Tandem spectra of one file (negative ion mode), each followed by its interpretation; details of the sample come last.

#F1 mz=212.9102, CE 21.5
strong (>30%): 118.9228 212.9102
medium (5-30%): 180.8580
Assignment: Reads as inorganic or metal-containing ion. This scan alone may not settle the call. RT = 650 s

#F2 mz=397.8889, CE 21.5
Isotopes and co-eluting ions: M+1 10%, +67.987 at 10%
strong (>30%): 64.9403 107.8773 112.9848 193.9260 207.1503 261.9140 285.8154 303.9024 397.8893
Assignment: Reads as inorganic or metal-containing ion. RT = 1559 s

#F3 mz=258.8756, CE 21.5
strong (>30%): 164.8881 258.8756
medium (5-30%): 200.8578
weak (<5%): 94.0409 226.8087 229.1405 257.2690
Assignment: Reads as inorganic or metal-containing ion. This scan alone may not settle the call. RT = 1983 s

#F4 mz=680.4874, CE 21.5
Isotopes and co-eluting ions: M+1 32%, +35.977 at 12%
strong (>30%): 620.4656 [C33H67NO7P- (loss of C2H4O2)]
medium (5-30%): 71.2290 71.2331 395.3887 [C26H51O2-]
weak (<5%): 55.5739 68.9420 120.3477 128.7999 141.7992
Assignment: Composition C35H71NO9P-; not identified further. RT = 755 s

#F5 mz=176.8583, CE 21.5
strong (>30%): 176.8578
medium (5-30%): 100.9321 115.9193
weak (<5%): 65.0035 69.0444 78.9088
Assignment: Reads as inorganic or metal-containing ion. RT = 1900 s

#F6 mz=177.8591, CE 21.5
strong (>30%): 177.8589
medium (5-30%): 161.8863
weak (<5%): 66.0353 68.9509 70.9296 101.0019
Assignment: Reads as inorganic or metal-containing ion. RT = 2119 s

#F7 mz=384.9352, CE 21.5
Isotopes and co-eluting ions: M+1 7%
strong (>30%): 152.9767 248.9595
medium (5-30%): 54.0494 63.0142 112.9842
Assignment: Reads as inorganic or metal-containing ion. RT = 1559 s

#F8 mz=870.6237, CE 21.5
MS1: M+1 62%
strong (>30%): 277.2176 [C18H29O2-] 810.6017 [C46H85NO8P- (loss of C2H4O2)]
medium (5-30%): 70.4120 70.4164 152.5760 325.3113 [C21H41O2-]
weak (<5%): 82.3280 173.6810
Assignment: Likely formula C47H88NO8P ([M+HCOO]-, ion C48H89NO10P-). RT = 1032 s

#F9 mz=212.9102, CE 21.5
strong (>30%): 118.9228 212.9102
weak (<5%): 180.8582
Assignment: Reads as inorganic or metal-containing ion. RT = 614 s

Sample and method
Organism: Solanum lycopersicum
Mass spectrometer: Thermo Q Exactive Plus Orbitrap
Run details: method: C30 reversed phase, negative mode; treatment: hypoxia (48 h waterlogging); material: roots; strain: Moneymaker; extract: isopropanol/chloroform/methanol lipid extraction; chromatography: Reversed phase; Thermo Accucore C30 (150 x 2.1mm,2.6um)
Study: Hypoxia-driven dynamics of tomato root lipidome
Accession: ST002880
